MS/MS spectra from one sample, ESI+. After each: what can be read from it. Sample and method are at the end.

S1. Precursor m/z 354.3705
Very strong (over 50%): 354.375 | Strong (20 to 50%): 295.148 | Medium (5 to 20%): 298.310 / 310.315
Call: Ion formula C23H48NO+; adduct and structure open. A better scan would help confirm this. Retention 9.5 min.

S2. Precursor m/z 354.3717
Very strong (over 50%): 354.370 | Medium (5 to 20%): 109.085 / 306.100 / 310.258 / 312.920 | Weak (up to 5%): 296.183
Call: Best ion formula, uncertain: C23H48NO+. A better scan would help confirm this. Retention 9.5 min.

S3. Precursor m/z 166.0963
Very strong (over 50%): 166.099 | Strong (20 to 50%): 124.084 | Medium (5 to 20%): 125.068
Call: Best ion formula, uncertain: C8H12N3O+. A better scan would help confirm this. Retention 9.8 min.

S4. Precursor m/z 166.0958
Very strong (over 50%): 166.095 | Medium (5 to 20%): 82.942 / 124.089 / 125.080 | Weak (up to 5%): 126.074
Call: Best ion formula, uncertain: C8H12N3O+. Retention 9.9 min.

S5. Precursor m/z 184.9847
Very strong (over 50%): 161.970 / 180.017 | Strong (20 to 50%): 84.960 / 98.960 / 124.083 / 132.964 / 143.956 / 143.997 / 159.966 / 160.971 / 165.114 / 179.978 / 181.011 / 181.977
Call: Reads as inorganic or metal-containing ion. A better scan would help confirm this. Retention 10.0 min.

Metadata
Organism: Staphylococcus aureus
Acquired on: maXis
This injection: clinical group: atopic dermatitis; extract: ethyl acetate/methanol 50/50, SPE Oasis HLB; material: bacterial isolate extract
Study: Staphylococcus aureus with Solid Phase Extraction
